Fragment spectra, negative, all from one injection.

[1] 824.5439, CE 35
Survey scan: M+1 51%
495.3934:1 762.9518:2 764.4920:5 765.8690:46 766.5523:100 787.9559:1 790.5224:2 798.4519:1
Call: Tentatively the lipid PC 36:5 (C44H78NO8P, [M+HCOO]-). (p = 0.57). Retention 4628 s.
Peak formulas, by exact mass: 766.5523 C44H79O8P-•

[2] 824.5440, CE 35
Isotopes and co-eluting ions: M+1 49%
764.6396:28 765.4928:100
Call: Tentatively the lipid PE 38:5 (C43H76NO8P, [M+CH3COO]-). This scan alone may not settle the call. (p = 0.66). Retention 4632 s.
Peak formulas, by exact mass: 765.4928 C42H72NO9P-•

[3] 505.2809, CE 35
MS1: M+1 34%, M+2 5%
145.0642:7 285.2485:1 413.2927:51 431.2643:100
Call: Best ion formula, uncertain: C28H41O8-. This scan alone may not settle the call. Retention 4633 s.

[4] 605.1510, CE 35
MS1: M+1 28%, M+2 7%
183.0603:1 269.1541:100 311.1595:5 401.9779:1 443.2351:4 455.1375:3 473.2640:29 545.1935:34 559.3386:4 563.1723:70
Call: Best ion formula, uncertain: C28H29O15-. This scan alone may not settle the call. Some main peaks are unassigned, so the spectrum may be mixed. Retention 4633 s.

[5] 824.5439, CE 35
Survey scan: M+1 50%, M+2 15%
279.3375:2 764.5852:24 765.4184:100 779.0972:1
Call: Best ion formula, uncertain: C45H79NO10P-. This scan alone may not settle the call. Some main peaks are unassigned, so the spectrum may be mixed. Retention 4638 s.

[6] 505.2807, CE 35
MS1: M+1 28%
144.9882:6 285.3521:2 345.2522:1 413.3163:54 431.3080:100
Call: Best ion formula, uncertain: C28H41O8-. This scan alone may not settle the call. Some main peaks are unassigned, so the spectrum may be mixed. Retention 4638 s.

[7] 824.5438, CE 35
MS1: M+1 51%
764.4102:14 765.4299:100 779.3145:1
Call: Best ion formula, uncertain: C45H79NO10P-. Some main peaks are unassigned, so the spectrum may be mixed. Retention 4643 s.

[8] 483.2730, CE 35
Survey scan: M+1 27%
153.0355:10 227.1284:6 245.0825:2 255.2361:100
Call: Best ion formula, uncertain: C22H44O9P-. This scan alone may not settle the call. Some main peaks are unassigned, so the spectrum may be mixed. Retention 4644 s.

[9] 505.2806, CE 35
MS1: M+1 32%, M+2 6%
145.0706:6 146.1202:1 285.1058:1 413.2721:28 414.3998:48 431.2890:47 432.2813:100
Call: Best ion formula, uncertain: C28H41O8-. This scan alone may not settle the call. Some main peaks are unassigned, so the spectrum may be mixed. Retention 4644 s.

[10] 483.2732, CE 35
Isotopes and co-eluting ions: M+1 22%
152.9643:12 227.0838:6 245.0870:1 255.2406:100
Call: Best ion formula, uncertain: C22H44O9P-. Some main peaks are unassigned, so the spectrum may be mixed. Retention 4649 s.

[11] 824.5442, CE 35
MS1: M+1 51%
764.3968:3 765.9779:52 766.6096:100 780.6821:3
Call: Best ion formula, uncertain: C45H79NO10P-. Some main peaks are unassigned, so the spectrum may be mixed. Retention 4650 s.

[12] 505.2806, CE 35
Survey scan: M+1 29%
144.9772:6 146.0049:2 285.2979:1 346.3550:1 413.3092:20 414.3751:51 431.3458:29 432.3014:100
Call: Best ion formula, uncertain: C28H41O8-. This scan alone may not settle the call. Some main peaks are unassigned, so the spectrum may be mixed. Retention 4650 s.

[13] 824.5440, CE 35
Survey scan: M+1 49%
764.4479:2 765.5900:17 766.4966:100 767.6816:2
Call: Best ion formula, uncertain: C45H79NO10P-. This scan alone may not settle the call. Retention 4655 s.

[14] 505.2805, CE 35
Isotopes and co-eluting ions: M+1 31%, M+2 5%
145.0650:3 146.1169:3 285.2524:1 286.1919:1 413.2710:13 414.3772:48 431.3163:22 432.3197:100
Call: Best ion formula, uncertain: C28H41O8-. This scan alone may not settle the call. Some main peaks are unassigned, so the spectrum may be mixed. Retention 4656 s.

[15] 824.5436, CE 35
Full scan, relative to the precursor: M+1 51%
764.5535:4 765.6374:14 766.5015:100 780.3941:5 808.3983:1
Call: Tentatively the lipid PE 38:5 (C43H76NO8P, [M+CH3COO]-). This scan alone may not settle the call. (p = 0.66). Retention 4661 s.
Peak formulas, by exact mass: 766.5015 C42H73NO9P-

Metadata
Listed for the study as a whole: Petroselinum crispum, blank sample
Mass spectrometer: LTQ-FT (Thermo Fisher Scientific)
This injection: treatment: greenhouse grown, 34S labeled; tissue: shoot; cultivar: Paramount
Study: LC-MS analysis of parsley
Repository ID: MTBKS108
